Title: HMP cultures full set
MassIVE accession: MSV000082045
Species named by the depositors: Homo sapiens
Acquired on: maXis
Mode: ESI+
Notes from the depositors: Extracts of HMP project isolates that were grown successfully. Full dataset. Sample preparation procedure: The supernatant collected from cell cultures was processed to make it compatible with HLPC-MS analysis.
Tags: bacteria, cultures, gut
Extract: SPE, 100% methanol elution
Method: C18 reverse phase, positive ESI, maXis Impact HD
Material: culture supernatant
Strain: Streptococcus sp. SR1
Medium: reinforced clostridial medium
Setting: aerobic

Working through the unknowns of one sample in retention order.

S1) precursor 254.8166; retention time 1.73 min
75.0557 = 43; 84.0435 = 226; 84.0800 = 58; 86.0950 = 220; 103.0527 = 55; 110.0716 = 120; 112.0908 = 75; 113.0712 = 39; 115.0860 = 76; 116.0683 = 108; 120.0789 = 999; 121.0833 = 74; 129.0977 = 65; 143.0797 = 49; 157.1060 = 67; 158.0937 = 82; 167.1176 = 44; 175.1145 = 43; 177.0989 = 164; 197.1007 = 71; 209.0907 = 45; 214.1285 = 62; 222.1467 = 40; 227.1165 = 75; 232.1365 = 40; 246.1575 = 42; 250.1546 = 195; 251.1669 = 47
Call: Not annotated.

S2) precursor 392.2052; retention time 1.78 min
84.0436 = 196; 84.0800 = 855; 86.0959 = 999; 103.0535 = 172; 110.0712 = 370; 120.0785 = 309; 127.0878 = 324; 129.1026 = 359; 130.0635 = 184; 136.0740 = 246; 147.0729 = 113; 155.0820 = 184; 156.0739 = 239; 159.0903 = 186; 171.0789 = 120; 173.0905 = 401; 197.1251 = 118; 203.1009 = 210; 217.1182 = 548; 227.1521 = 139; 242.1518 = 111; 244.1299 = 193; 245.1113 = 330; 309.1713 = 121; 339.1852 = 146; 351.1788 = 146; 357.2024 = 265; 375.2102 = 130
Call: Low-mass fragments fit 159.0903 C10H11N2+, 103.0535 C8H7+, 86.0959 C5H12N+, 84.0800 C5H10N+, 84.0436 C4H6NO+. Often a marker: 159.0903 (tryptophan immonium), 86.0959 (leucine or isoleucine immonium), 84.0800 (lysine or pipecolate immonium); isomers are possible.

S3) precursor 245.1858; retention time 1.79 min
84.0794 = 151 "C5H10N+"; 86.0960 = 999 "C5H12N+"; 87.1009 = 36; 88.0410 = 40; 102.0526 = 34; 115.0507 = 71 "C4H7N2O2+"; 116.0578 = 33; 120.0803 = 166; 127.0882 = 28; 130.0503 = 93 "C5H8NO3+"; 130.0672 = 51; 132.1006 = 145 "C6H14NO2+"; 138.0538 = 29; 142.0875 = 33; 143.0779 = 40; 156.0702 = 37; 175.0859 = 65; 183.0512 = 32; 198.1300 = 104; 199.1040 = 29; 203.0825 = 49; 208.0607 = 43; 211.1353 = 34; 226.1122 = 42; 228.0988 = 51; 238.1552 = 29; 243.1427 = 32; 245.1864 = 86 "C12H25N2O3+ precursor"
Call: Ion C12H25N2O3+, likely [M+H]+ of C12H24N2O3; structure open. A better scan would help confirm this. Estimated probability 0.84.

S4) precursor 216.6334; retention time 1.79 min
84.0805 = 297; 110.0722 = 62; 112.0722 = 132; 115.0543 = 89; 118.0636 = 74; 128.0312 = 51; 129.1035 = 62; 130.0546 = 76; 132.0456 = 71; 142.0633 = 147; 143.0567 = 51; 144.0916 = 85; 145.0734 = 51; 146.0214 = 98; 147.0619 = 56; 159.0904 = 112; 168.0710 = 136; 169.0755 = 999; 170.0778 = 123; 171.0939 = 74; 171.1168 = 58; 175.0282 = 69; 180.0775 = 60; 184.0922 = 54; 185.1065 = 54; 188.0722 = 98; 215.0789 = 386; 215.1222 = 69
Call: Unassigned.

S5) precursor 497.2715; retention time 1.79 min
84.0801 = 86 "C5H10N+"; 86.0951 = 161 "C5H12N+"; 102.0540 = 25; 110.0707 = 22; 112.0864 = 38; 120.0787 = 46; 127.0858 = 165 "C6H11N2O+"; 129.1031 = 84; 143.0825 = 28; 147.0793 = 35; 155.0811 = 262 "C7H11N2O2+"; 171.0746 = 39; 173.0882 = 23; 211.1405 = 25; 213.0873 = 61; 230.1124 = 999 "C9H16N3O4+"; 231.1155 = 96; 240.1703 = 60 "C12H22N3O2+"; 254.1367 = 21; 268.1627 = 58; 288.1975 = 35; 310.1515 = 20; 315.1625 = 29; 336.1874 = 24; 365.2135 = 44; 415.6979 = 21; 468.2366 = 22; 497.2696 = 95 "C22H37N6O7+ precursor"
Call: [M+H]+ of C22H36N6O7; a weak lead is CCC(C)C(NC(=O)C1CCCN1C(=O)CN)C(=O)N1CCCC1C(=O)NC(CC(N)=O)C(=O)O or something close to it. Estimated probability 0.52.
Possible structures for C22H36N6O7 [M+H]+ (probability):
- CCC(C)C(NC(=O)C1CCCN1C(=O)CN)C(=O)N1CCCC1C(=O)NC(CC(N)=O)C(=O)O, p=0.30
- CC(C)CC(NC(=O)C1CCCN1C(=O)CN)C(=O)N1CCCC1C(=O)NC(CC(N)=O)C(=O)O (in silico), p=0.10
- other, p=0.60

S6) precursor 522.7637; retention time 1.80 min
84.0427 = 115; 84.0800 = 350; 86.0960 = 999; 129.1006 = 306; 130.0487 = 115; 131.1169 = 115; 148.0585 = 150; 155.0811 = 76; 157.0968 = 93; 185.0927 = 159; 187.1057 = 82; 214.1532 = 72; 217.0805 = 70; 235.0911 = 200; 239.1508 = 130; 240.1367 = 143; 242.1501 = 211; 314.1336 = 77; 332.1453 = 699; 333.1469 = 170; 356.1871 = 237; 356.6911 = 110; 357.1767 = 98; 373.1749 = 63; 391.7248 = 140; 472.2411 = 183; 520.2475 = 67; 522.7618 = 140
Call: Low-mass fragments fit 130.0487 C5H8NO3+, 86.0960 C5H12N+, 84.0800 C5H10N+. Often a marker: 86.0960 (leucine or isoleucine immonium), 84.0800 (lysine or pipecolate immonium); isomers are possible.

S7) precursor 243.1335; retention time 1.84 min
83.9773 = 25; 84.0433 = 312 "C4H6NO+"; 86.0957 = 661 "C5H12N+"; 87.0993 = 55; 112.0854 = 50; 115.0921 = 44; 120.0827 = 34; 122.0922 = 50; 129.0654 = 292 "C5H9N2O2+"; 129.0998 = 55; 141.0668 = 25; 142.0463 = 26; 145.0435 = 27; 155.0777 = 29; 156.0928 = 28; 169.0406 = 25; 169.1312 = 38; 174.0559 = 26; 197.1278 = 999 "C10H17N2O2+ (loss of CH2O2)"; 198.1298 = 132; 201.1302 = 26; 203.0826 = 31; 215.1321 = 27; 225.1224 = 306 "C11H17N2O3+ (loss of H2O)"; 226.1252 = 62; 228.1762 = 58; 237.1395 = 44; 243.1344 = 73 "C11H19N2O4+ precursor"
Call: Ion C11H19N2O4+, likely [M+H]+ of C11H18N2O4; structure open. Estimated probability 0.81.
Possible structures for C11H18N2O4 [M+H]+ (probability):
- 3-(5-butan-2-yl-3,6-dioxopiperazin-2-yl)propanoic acid, CCC(C)C1NC(=O)C(CCC(=O)O)NC1=O, p=0.07
- PyroglutamylIsoleucine, CCC(C)C(NC(=O)C1CCC(=O)N1)C(=O)O, p=0.06
- Pyroglutamylleucine, CC(C)CC(NC(=O)C1CCC(=O)N1)C(=O)O, p=0.05
- other, p=0.82

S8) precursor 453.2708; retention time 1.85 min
86.0596 = 46 "C4H8NO+"; 86.0958 = 48 "C5H12N+"; 110.0706 = 76 "C5H8N3+"; 116.0695 = 69 "C5H10NO2+"; 136.1110 = 20; 199.1426 = 45 "C10H19N2O2+"; 227.1389 = 999 "C11H19N2O3+"; 228.1420 = 118; 320.1514 = 24; 347.6827 = 35; 361.6856 = 24; 379.6876 = 117; 380.1867 = 87; 380.6851 = 26; 393.6833 = 39; 394.1856 = 25; 451.2177 = 25
Call: [2M+H]+ of C11H18N2O3; a weak lead is cyclo(L-Leu-L-4-Hyp), CC(C)CC1NC(=O)C2CC(O)CN2C1=O or something close to it. Likely class: Carboxylic acids and derivatives. Another ion of the same compound would help confirm this. Estimated probability 0.64.

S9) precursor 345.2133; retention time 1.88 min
84.0814 = 268 "C5H10N+"; 86.0957 = 882 "C5H12N+"; 87.0999 = 159; 96.0797 = 117 "C6H10N+"; 110.0697 = 194 "C5H8N3+"; 112.0819 = 113; 115.0496 = 205 "C4H7N2O2+"; 120.0722 = 140; 129.1018 = 280; 130.0453 = 96; 132.1005 = 182 "C6H14NO2+"; 136.0739 = 159; 158.0926 = 142; 169.0621 = 115 "C10H7N3+•"; 169.0977 = 127; 171.1147 = 127 "C13H15+"; 183.1507 = 94; 185.1623 = 94; 186.1223 = 644 "C8H16N3O2+"; 187.1031 = 105; 187.1277 = 167; 201.1237 = 456 "C9H17N2O3+"; 213.0833 = 121; 214.1178 = 999 "C9H16N3O3+"; 215.1054 = 138; 231.1708 = 456 "C11H23N2O3+"; 249.1227 = 92 "C13H17N2O3+ (loss of C2H12N2O2)"; 251.1486 = 92 "C12H19N4O2+ (loss of C3H10O3)"
Call: Tentative composition C15H29N4O5+. Estimated probability 0.63.
Possible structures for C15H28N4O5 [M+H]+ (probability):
- Asn-Val-Ile, CCC(C)C(NC(=O)C(NC(=O)C(N)CC(N)=O)C(C)C)C(=O)O, p=0.07
- Asn-Val-Leu, CC(C)CC(NC(=O)C(NC(=O)C(N)CC(N)=O)C(C)C)C(=O)O, p=0.06
- CC(C)CC(NC(=O)C(NC(=O)CNC(=O)CN)C(C)C)C(=O)O (in silico), p=0.03
- CCC(C)C(NC(=O)C(NC(=O)CNC(=O)CN)C(C)C)C(=O)O (in silico), p=0.03
- other, p=0.81

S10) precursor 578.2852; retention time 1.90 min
120.0469 = 643 "C4H10NOS+"; 130.0854 = 93 "C6H12NO2+"; 148.0419 = 364 "C5H10NO2S+"; 167.0807 = 44 "C8H11N2O2+"; 175.1072 = 51 "C7H15N2O3+"; 185.0920 = 143 "C8H13N2O3+"; 203.1025 = 71 "C8H15N2O4+"; 217.1188 = 45 "C9H17N2O4+"; 229.1544 = 999 "C11H21N2O3+"; 230.1581 = 105; 259.0743 = 58; 268.1290 = 49; 312.1912 = 89; 314.1709 = 170; 332.1271 = 335; 333.1303 = 56; 350.1375 = 775 "C13H24N3O6S+"; 351.1404 = 116; 358.1770 = 45 "C16H28N3O4S+"; 376.1896 = 671; 377.1908 = 126; 378.1891 = 43 "C20H28NO6+"; 419.7184 = 44; 514.2867 = 141; 560.2731 = 89 "C24H42N5O8S+ (loss of H2O)"; 575.2819 = 53; 576.3005 = 74; 578.2854 = 431 "C24H44N5O9S+ precursor"
Call: Ion C24H44N5O9S+, likely [M+H]+ of C24H43N5O9S; structure open. Estimated probability 0.85.

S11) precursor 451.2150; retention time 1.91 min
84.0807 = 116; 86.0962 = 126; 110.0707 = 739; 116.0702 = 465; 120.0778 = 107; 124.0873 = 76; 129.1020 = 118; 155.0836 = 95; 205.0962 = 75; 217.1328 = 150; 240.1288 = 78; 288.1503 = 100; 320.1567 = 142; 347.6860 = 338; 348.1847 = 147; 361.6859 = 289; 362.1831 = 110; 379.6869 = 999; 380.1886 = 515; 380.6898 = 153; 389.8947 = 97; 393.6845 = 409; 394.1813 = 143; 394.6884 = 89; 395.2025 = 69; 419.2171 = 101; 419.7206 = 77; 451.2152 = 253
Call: Low-mass fragments fit 116.0702 C5H10NO2+, 86.0962 C5H12N+, 84.0807 C5H10N+.

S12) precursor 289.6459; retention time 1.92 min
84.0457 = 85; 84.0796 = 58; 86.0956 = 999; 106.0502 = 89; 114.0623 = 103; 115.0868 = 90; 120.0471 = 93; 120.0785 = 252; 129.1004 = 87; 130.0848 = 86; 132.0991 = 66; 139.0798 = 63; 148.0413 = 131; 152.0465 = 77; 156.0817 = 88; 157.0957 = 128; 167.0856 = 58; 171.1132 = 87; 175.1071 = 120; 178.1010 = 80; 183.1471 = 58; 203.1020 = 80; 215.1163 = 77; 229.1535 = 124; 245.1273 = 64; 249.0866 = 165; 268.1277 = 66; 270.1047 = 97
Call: Low-mass fragments fit 86.0956 C5H12N+, 84.0796 C5H10N+. Often a marker: 86.0956 (leucine or isoleucine immonium); isomers are possible.

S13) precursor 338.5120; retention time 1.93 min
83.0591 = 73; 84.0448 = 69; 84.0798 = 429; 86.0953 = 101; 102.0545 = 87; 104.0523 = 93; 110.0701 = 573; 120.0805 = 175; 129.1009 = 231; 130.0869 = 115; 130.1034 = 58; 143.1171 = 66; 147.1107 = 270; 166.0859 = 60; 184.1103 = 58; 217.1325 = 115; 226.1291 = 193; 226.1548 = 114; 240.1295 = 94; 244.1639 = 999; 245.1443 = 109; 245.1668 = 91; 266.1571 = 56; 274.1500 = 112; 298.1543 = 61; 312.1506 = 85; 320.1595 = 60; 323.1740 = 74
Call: Low-mass fragments fit 102.0545 C4H8NO2+, 86.0953 C5H12N+, 84.0798 C5H10N+, 84.0448 C4H6NO+. Often a marker: 84.0798 (lysine or pipecolate immonium); isomers are possible.

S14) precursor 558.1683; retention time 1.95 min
84.0810 = 220 "C5H10N+"; 86.0957 = 151 "C5H12N+"; 116.0696 = 147 "C5H10NO2+"; 120.0793 = 999; 121.0823 = 164; 122.0248 = 223; 127.0868 = 280 "C6H11N2O+"; 129.0662 = 125 "C5H9N2O2+"; 129.1018 = 165; 150.0671 = 117 "C9H10O2+•"; 171.0743 = 220; 195.0233 = 182; 221.1289 = 394; 240.0965 = 286 "C10H14N3O4+"; 249.1192 = 124; 258.1073 = 238; 269.0945 = 294; 272.0711 = 178; 290.0816 = 303; 323.0740 = 150; 393.0872 = 307; 411.1013 = 556; 457.1714 = 143; 522.1414 = 200 "C22H28N5O6S2+ (loss of 2 H2O)"; 530.1686 = 300 "C21H32N5O7S2+ (loss of CO)"; 540.1573 = 400 "C22H30N5O7S2+ (loss of H2O)"; 541.1617 = 234 "C22H31N5O7S2+•"; 558.1673 = 761 "C22H32N5O8S2+ precursor"
Call: Ion C22H32N5O8S2+, likely [M+H]+ of C22H31N5O8S2; structure open. Estimated probability 0.82.

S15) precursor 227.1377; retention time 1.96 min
86.0588 = 159 "C4H8NO+"; 86.0963 = 219 "C5H12N+"; 110.0727 = 74; 114.0523 = 32; 114.0910 = 63 "C6H12NO+"; 120.0805 = 27; 124.1148 = 24; 127.0362 = 24; 130.0858 = 28 "C6H12NO2+ (loss of C5H7NO)"; 133.1123 = 28; 136.1131 = 28; 153.1037 = 25; 153.1377 = 151 "C9H17N2+ (loss of C2H2O3)"; 163.9430 = 25; 166.0458 = 25; 168.1027 = 28; 181.1002 = 44; 181.1325 = 235 "C10H17N2O+ (loss of CH2O2)"; 182.0856 = 27; 182.1255 = 25; 185.1278 = 96 "C9H17N2O2+ (loss of C2H2O)"; 193.1060 = 34; 198.1317 = 38; 199.1419 = 41 "C10H19N2O2+ (loss of CO)"; 201.1273 = 35; 209.1219 = 28; 214.0785 = 30; 227.1379 = 999 "C11H19N2O3+ precursor"
Call: Tentative composition C11H19N2O3+. Estimated probability 0.70.
Possible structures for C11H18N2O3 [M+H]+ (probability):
- cyclo(2-Hydroxy-Pro-Leu), CC(C)CC1NC(=O)C2(O)CCCN2C1=O, p=0.04
- cyclo(L-Leu-L-4-Hyp), CC(C)CC1NC(=O)C2CC(O)CN2C1=O, p=0.04
- Staphyloamide A, CCC(C)C1NC(=O)C2(O)CCCN2C1=O, p=0.03
- other, p=0.89

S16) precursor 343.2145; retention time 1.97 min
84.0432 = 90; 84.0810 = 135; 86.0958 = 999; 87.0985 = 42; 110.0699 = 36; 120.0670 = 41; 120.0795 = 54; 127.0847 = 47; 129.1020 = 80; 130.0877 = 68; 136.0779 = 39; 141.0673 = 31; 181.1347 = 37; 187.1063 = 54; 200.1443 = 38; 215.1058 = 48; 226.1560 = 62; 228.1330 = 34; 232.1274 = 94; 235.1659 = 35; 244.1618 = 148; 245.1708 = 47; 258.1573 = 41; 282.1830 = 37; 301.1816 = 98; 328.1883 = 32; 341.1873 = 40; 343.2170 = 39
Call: Low-mass fragments fit 86.0958 C5H12N+, 84.0810 C5H10N+. Often a marker: 86.0958 (leucine or isoleucine immonium); isomers are possible.

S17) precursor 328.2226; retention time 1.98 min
84.0434 = 75 "C4H6NO+"; 84.0803 = 101 "C5H10N+"; 86.0956 = 615 "C5H12N+"; 87.0978 = 64; 101.0788 = 27; 104.0506 = 32; 110.0718 = 58; 116.0699 = 908 "C5H10NO2+"; 117.0732 = 75; 120.0772 = 82; 129.1015 = 211; 136.0734 = 52; 138.0588 = 31; 142.1097 = 28; 156.0764 = 32; 173.1261 = 32; 175.0901 = 32; 183.1500 = 143; 185.1643 = 999 "C10H21N2O+"; 186.1635 = 85; 199.1055 = 33; 201.1251 = 35; 211.1449 = 170; 213.1586 = 473 "C11H21N2O2+"; 214.1620 = 92; 229.1546 = 130 "C11H21N2O3+ (loss of C5H9NO)"; 326.2167 = 43; 328.2186 = 42
Call: [M+H]+ of C16H29N3O4; a weak lead is Leu-Val-Pro, CC(C)CC(N)C(=O)NC(C(=O)N1CCCC1C(=O)O)C(C)C or something close to it. Estimated probability 0.51.
Possible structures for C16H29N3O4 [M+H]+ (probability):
- Ile-Val-Pro, CCC(C)C(N)C(=O)NC(C(=O)N1CCCC1C(=O)O)C(C)C, p=0.10
- Val-Ile-Pro, CCC(C)C(NC(=O)C(N)C(C)C)C(=O)N1CCCC1C(=O)O, p=0.08
- Leu-Val-Pro, CC(C)CC(N)C(=O)NC(C(=O)N1CCCC1C(=O)O)C(C)C, p=0.06
- Val-Leu-Pro, CC(C)CC(NC(=O)C(N)C(C)C)C(=O)N1CCCC1C(=O)O, p=0.04
- other, p=0.72

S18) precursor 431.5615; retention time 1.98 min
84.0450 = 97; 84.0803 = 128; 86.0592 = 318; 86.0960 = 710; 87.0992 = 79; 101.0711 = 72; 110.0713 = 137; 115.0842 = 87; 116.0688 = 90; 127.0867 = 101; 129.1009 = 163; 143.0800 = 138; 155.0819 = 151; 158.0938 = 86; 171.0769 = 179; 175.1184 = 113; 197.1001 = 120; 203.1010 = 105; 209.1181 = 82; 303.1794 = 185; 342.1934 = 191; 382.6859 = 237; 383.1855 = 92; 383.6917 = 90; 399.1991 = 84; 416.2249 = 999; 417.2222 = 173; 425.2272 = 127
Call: Low-mass fragments fit 127.0867 C6H11N2O+, 116.0688 C5H10NO2+, 101.0711 C4H9N2O+, 86.0960 C5H12N+, 86.0592 C4H8NO+, 84.0803 C5H10N+, 84.0450 C4H6NO+. Often a marker: 86.0960 (leucine or isoleucine immonium); isomers are possible.

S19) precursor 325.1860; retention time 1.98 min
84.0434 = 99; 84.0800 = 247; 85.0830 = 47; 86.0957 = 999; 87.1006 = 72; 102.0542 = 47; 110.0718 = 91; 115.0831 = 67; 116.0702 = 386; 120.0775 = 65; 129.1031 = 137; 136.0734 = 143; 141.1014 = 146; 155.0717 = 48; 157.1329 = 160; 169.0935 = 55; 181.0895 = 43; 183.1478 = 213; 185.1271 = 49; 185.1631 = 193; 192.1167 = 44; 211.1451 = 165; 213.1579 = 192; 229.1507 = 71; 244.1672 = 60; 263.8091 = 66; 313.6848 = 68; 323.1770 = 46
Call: Low-mass fragments fit 116.0702 C5H10NO2+, 86.0957 C5H12N+, 84.0800 C5H10N+, 84.0434 C4H6NO+. Often a marker: 86.0957 (leucine or isoleucine immonium), 84.0800 (lysine or pipecolate immonium); isomers are possible.
